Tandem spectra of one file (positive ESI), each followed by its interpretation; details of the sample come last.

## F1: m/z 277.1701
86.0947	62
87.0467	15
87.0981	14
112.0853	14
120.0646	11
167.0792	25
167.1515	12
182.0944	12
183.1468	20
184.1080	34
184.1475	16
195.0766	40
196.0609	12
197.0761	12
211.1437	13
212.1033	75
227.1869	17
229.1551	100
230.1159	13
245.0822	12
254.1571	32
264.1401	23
Low-mass fragments fit 86.0947 C5H12N+. Observed at 2.7 min.

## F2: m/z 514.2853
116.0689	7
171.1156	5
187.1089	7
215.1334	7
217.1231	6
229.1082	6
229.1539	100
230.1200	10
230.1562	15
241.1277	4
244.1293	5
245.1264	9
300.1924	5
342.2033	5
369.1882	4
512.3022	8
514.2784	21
Ion C23H40N5O8+, likely [M+H]+ of C23H39N5O8; structure open. This scan alone may not settle the call. Observed at 2.7 min.

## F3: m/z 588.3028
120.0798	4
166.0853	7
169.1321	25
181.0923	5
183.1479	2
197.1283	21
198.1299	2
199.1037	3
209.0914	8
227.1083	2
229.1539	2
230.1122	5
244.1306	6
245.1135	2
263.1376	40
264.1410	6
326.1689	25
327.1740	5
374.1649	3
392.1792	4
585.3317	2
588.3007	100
Fragments: 230.1122 C9H16N3O4+, 209.0914 C10H13N2O3+, 197.1283 C10H17N2O2+, 181.0923 C4H13N4O4+, 166.0853 C9H12NO2+, 120.0798 C8H10N+. [M+H]+ of C29H41N5O8; probably CC(C)C(NC(=O)C1CCCN1)C(=O)NC(CCC(=O)O)C(=O)N1CCCC1C(=O)NC(Cc1ccccc1)C(=O)O or a near isomer. Likely class: Polypeptides. Observed at 2.8 min.
Ranked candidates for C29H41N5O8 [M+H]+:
CC(C)C(NC(=O)C1CCCN1)C(=O)NC(CCC(=O)O)C(=O)N1CCCC1C(=O)NC(Cc1ccccc1)C(=O)O 78%
none of these 22%

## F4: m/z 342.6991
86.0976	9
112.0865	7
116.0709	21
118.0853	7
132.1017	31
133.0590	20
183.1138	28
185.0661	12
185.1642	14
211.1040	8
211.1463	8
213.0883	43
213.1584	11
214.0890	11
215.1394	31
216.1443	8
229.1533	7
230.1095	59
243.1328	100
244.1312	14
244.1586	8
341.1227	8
Low-mass fragments fit 118.0853 C5H12NO2+, 116.0709 C5H10NO2+, 86.0976 C5H12N+. Observed at 2.8 min.

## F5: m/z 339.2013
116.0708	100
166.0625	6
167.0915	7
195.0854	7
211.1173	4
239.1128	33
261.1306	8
Main product ions: 239.1128 C10H15N4O3+, 211.1173 C9H15N4O2+, 195.0854 C8H11N4O2+, 167.0915 C7H11N4O+, 116.0708 C5H10NO2+. Best ion formula, uncertain: C16H27N4O4+. Observed at 2.8 min.

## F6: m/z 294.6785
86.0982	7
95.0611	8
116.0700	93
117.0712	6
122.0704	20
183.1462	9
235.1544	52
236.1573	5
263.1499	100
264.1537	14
No annotation. Observed at 2.8 min.

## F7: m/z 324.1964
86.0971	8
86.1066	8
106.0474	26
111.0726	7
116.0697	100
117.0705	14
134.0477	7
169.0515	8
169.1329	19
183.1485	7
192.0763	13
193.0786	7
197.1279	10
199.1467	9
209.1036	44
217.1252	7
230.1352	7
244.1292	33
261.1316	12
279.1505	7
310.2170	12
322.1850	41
Low-mass fragments fit 116.0697 C5H10NO2+, 86.0971 C5H12N+. Observed at 2.8 min.

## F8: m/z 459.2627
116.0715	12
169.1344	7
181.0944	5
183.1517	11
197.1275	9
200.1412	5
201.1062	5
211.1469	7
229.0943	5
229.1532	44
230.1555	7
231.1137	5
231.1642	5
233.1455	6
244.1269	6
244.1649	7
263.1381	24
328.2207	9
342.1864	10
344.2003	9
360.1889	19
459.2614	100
Best ion formula, uncertain: C21H39N4O5S+. Observed at 2.8 min.

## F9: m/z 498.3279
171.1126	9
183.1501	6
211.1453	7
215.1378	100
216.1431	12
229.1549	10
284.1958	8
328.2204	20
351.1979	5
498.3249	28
Main product ions: 229.1549 C11H21N2O3+, 215.1378 C10H19N2O3+. Ion C24H44N5O6+, likely [M+H]+ of C24H43N5O6; structure open. Observed at 2.9 min.

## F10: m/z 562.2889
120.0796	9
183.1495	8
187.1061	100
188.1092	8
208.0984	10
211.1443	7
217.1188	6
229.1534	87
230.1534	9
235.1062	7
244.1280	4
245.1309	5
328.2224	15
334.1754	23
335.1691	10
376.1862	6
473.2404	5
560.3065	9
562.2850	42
Ranked ion formulas (unconfirmed): C32H40N3O6+, score 0.22. Observed at 2.9 min.

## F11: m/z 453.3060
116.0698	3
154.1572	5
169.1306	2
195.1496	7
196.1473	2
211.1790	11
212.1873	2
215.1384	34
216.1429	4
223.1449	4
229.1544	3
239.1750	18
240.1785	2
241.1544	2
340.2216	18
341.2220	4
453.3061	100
Main product ions: 340.2216 C17H30N3O4+, 239.1750 C13H23N2O2+, 215.1384 C10H19N2O3+, 211.1790 C12H23N2O+, 195.1496 C11H19N2O+, 154.1572 C10H20N+. Ion C23H41N4O5+, likely [M+H]+ of C23H40N4O5; structure open. Observed at 3.2 min.

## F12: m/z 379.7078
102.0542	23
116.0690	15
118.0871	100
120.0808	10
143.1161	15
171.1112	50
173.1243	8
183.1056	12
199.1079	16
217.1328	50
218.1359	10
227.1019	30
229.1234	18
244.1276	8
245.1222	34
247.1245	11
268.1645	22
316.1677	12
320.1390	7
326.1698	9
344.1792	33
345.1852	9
Low-mass fragments fit 118.0871 C5H12NO2+, 116.0690 C5H10NO2+, 102.0542 C4H8NO2+. Observed at 3.2 min.

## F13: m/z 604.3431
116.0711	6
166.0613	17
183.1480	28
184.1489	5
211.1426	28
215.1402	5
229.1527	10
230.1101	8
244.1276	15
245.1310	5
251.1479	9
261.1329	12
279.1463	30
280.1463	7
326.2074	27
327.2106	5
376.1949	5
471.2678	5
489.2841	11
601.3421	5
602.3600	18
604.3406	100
Ion C29H46N7O7+, likely [M+H]+ of C29H45N7O7; structure open. This scan alone may not settle the call. Observed at 3.2 min.

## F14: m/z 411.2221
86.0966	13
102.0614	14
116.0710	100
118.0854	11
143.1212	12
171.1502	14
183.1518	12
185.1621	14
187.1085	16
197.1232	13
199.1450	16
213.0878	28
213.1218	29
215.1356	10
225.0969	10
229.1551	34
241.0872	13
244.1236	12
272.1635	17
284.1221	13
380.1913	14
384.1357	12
Low-mass fragments fit 118.0854 C5H12NO2+, 116.0710 C5H10NO2+, 86.0966 C5H12N+. Observed at 3.3 min.

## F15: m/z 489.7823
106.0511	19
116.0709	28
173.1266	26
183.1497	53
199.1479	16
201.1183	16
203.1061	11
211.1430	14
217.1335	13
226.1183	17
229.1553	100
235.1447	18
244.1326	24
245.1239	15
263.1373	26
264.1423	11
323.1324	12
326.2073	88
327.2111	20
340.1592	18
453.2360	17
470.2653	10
Low-mass fragments fit 116.0709 C5H10NO2+. Observed at 3.3 min.

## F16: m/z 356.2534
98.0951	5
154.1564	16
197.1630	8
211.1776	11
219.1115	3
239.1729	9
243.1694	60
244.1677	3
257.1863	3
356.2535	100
Ion C18H34N3O4+, likely [M+H]+ of C18H33N3O4; structure open. Likely class: Carboxylic acids and derivatives. This scan alone may not settle the call. Observed at 3.3 min.

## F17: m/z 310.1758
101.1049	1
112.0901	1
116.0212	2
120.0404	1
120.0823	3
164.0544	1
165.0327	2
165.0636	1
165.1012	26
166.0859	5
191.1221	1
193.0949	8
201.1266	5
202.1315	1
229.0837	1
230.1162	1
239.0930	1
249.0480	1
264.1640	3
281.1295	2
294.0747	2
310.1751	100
Assigned ions: 201.1266 C14H17O+, 193.0949 C10H13N2O2+, 165.1012 C9H13N2O+. Ion C15H24N3O4+, likely [M+H]+ of C15H23N3O4; structure open. Observed at 3.4 min.

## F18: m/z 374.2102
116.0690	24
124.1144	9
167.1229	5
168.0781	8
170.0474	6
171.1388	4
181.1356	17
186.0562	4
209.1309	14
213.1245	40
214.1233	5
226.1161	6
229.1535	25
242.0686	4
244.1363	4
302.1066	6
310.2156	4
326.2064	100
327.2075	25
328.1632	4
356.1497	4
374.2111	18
Losses from the precursor: CH4S to 326.2064. Low-mass fragments fit 116.0690 C5H10NO2+. Observed at 3.4 min.

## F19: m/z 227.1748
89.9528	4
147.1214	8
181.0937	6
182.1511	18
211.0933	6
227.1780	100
Best ion formula, uncertain: C12H23N2O2+. This scan alone may not settle the call. Observed at 3.4 min.

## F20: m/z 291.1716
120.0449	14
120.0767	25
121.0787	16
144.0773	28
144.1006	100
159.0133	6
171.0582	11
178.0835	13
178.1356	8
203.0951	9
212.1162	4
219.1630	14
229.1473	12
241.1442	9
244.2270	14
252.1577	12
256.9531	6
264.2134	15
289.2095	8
Composition C16H23N2O3+; not identified further. This scan alone may not settle the call. Observed at 3.4 min.
Ranked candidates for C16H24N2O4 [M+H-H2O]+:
Bestatin, CC(C)CC(NC(=O)C(O)C(N)Cc1ccccc1)C(=O)O 10%
none of these 90%

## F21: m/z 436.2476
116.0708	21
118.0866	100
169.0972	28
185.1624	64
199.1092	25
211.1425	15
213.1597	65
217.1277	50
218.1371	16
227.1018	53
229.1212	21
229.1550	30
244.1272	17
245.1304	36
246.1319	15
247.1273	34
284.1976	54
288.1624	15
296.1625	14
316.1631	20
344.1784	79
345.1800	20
Low-mass fragments fit 118.0866 C5H12NO2+, 116.0708 C5H10NO2+. Observed at 3.4 min.

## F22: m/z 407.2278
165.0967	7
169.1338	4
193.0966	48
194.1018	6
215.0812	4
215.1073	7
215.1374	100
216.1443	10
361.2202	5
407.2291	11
Ranked ion formulas (unconfirmed): C20H31N4O5+, score 0.21. Observed at 3.5 min.

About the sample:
Sample origin: Staphylococcus epidermidis
Mass spectrometer: maXis
Extract: methanol
Material: bacterial culture supernatant extract
Setting: healthy human skin isolate
Medium: Tryptic Soy Broth
Study: Staphylococcus healthy skin isolates
Accession: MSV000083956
